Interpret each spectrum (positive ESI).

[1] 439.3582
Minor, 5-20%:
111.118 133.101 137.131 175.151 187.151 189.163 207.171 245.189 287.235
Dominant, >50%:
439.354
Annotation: Tentative composition C30H47O2+. Eluted at 549 s.
Peaks: 439.354: C30H47O2+ (precursor); 287.235: C20H31O+ (loss of C10H16O); 245.189: C17H25O+ (loss of C13H22O); 189.163: C14H21+; 133.101: C10H13+; 111.118: C8H15+
Ranked candidates for C30H46O2 [M+H]+: C=C(C)C1CCC2(C=O)CCC3(C)C4CCC5C(C)(C)C(=O)CCC5(C)C4CCC3(C)C12, p=4%; CC1=CCC2(C=O)CCC3(C)C(CCC4C5(C)CCC(=O)C(C)(C)C5CCC43C)C2C1C, p=4%; C=C(CCC=C(C)C=O)C1CCC2(C)C1CCC1C3(C)CCC(=O)C(C)(C)C3CCC12C, p=4%; none of these, p=88%

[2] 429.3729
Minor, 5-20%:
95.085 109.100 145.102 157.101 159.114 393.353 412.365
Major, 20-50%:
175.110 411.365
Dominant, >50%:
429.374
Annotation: C29H49O2+; most likely C29H48O2 as [M+H]+. No structure assigned. Likely class: Steroids and steroid derivatives. Eluted at 566 s.
Peaks: 429.374: C29H49O2+ (precursor); 411.365: C29H47O+ (loss of H2O); 393.353: C29H45+ (loss of 2 H2O); 175.110: C12H15O+; 157.101: C12H13+; 145.102: C11H13+; 109.100: C8H13+; 95.085: C7H11+
Ranked candidates for C29H48O2 [M+H]+: CCC(CCC(C)C1CCC2C3C(=O)C=C4CC(O)CCC4(C)C3CCC12C)C(C)C, p=23%; 6alpha-hydroxystigmast-4-en-3-one, CCC(CCC(C)C1CCC2C3CC(O)C4=CC(=O)CCC4(C)C3CCC12C)C(C)C, p=10%; CCC(CCC(C)C1CCC2C3C(C=O)=C4CC(O)CCC4(C)C3CCC12C)C(C)C, p=5%; none of these, p=62%

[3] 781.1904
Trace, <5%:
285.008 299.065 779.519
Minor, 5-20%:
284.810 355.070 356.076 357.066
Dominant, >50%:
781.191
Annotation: Reads as siloxane background ion. This scan alone may not settle the call. Eluted at 605 s.

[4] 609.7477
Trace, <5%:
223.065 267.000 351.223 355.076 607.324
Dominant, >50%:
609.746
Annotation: Reads as siloxane background ion. Eluted at 629 s.

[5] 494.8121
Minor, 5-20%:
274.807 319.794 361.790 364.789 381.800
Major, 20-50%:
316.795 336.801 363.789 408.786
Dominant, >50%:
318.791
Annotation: Reads as inorganic or metal-containing ion. Eluted at 637 s.

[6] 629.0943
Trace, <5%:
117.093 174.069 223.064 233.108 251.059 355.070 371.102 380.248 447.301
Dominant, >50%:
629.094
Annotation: Reads as siloxane background ion. This scan alone may not settle the call. Eluted at 645 s.

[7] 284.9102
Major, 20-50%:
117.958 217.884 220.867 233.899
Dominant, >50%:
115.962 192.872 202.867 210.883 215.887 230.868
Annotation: Reads as inorganic or metal-containing ion. Eluted at 657 s.

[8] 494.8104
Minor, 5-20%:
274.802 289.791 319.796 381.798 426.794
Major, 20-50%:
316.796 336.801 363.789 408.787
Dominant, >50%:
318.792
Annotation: Reads as inorganic or metal-containing ion. Eluted at 667 s.

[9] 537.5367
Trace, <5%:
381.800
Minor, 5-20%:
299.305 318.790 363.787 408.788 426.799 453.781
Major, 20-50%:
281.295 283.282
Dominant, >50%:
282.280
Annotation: Tentatively N-[2-(hexadecanoylamino)ethyl]hexadecanamide, CCCCCCCCCCCCCCCC(=O)NCCNC(=O)CCCCCCCCCCCCCCC or a related isomer (C34H68N2O2, [M+H]+). Likely class: Fatty Acyls. Eluted at 685 s.
Peaks: 299.305: C18H39N2O+; 282.280: C18H36NO+; 281.295: C18H37N2+
Ranked candidates for C34H68N2O2 [M+H]+: N-[2-(hexadecanoylamino)ethyl]hexadecanamide, CCCCCCCCCCCCCCCC(=O)NCCNC(=O)CCCCCCCCCCCCCCC, p=65%; none of these, p=35%

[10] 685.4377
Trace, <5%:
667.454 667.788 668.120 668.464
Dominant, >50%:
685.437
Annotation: Tentative composition C42H63NaO4P+. Another ion of the same compound would help confirm this. Eluted at 688 s.

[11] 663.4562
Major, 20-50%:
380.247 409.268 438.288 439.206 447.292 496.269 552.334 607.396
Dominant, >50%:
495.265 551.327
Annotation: Tentatively Tris(2,4-di-tert-butylphenyl)phosphate, CC(C)(C)c1ccc(OP(=O)(Oc2ccc(C(C)(C)C)cc2C(C)(C)C)Oc2ccc(C(C)(C)C)cc2C(C)(C)C)c(C(C)(C)C)c1 (C42H63O4P, [M+H]+). Eluted at 688 s.
Peaks: 607.396: C38H56O4P+ (loss of C4H8); 551.327: C34H48O4P+ (loss of C8H16); 495.265: C30H40O4P+ (loss of C12H24); 439.206: C26H32O4P+
Ranked candidates for C42H63O4P [M+H]+: Tris(2,4-di-tert-butylphenyl)phosphate, CC(C)(C)c1ccc(OP(=O)(Oc2ccc(C(C)(C)C)cc2C(C)(C)C)Oc2ccc(C(C)(C)C)cc2C(C)(C)C)c(C(C)(C)C)c1, p=55%; tris(2,6-ditert-butylphenyl) phosphate, CC(C)(C)c1cccc(C(C)(C)C)c1OP(=O)(Oc1c(C(C)(C)C)cccc1C(C)(C)C)Oc1c(C(C)(C)C)cccc1C(C)(C)C, p=7%; tris(3,5-ditert-butylphenyl) phosphate, CC(C)(C)c1cc(OP(=O)(Oc2cc(C(C)(C)C)cc(C(C)(C)C)c2)Oc2cc(C(C)(C)C)cc(C(C)(C)C)c2)cc(C(C)(C)C)c1, p=5%; tris[3,5-di(butan-2-yl)phenyl] phosphate, CCC(C)c1cc(OP(=O)(Oc2cc(C(C)CC)cc(C(C)CC)c2)Oc2cc(C(C)CC)cc(C(C)CC)c2)cc(C(C)CC)c1, p=4%; tris(3,4-ditert-butylphenyl) phosphate, CC(C)(C)c1ccc(OP(=O)(Oc2ccc(C(C)(C)C)c(C(C)(C)C)c2)Oc2ccc(C(C)(C)C)c(C(C)(C)C)c2)cc1C(C)(C)C, p=4%; none of these, p=25%

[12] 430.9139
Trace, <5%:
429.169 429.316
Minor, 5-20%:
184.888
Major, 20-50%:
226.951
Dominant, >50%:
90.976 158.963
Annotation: Reads as inorganic or metal-containing ion. Eluted at 728 s.

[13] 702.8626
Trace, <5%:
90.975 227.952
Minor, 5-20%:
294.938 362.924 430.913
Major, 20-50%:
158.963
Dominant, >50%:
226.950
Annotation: Reads as salt cluster ion (C7H14O21P2Na9+). Eluted at 728 s.

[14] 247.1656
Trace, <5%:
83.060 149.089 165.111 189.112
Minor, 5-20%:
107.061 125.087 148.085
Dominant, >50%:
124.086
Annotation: Tentative composition C12H19N6+. Eluted at 731 s.
Peaks: 124.086: C6H10N3+ (loss of C6H9N3); 107.061: C6H7N2+ (loss of C6H12N4)

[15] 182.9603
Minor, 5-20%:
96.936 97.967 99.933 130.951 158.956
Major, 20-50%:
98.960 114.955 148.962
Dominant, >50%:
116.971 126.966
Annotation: Reads as inorganic or metal-containing ion. Eluted at 731 s.

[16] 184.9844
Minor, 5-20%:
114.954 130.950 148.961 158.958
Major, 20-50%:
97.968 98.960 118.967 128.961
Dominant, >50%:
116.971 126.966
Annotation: Reads as inorganic or metal-containing ion. Eluted at 733 s.

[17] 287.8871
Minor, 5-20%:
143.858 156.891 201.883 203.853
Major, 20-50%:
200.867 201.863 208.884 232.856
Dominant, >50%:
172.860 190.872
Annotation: Reads as inorganic or metal-containing ion. Eluted at 738 s.

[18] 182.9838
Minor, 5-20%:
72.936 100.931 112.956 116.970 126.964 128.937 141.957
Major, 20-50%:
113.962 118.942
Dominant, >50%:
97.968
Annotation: Reads as inorganic or metal-containing ion. Eluted at 741 s.

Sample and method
Organism or sample type: Homo sapiens
MS platform: maXis
Study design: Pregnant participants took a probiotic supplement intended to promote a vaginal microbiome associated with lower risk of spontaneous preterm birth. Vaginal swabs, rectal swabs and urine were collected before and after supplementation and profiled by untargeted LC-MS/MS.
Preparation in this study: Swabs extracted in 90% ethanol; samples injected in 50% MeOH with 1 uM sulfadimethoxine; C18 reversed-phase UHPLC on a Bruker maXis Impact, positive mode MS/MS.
Clinical group: pregnant
Material: vaginal swab
Treatment: before probiotic supplement
Method: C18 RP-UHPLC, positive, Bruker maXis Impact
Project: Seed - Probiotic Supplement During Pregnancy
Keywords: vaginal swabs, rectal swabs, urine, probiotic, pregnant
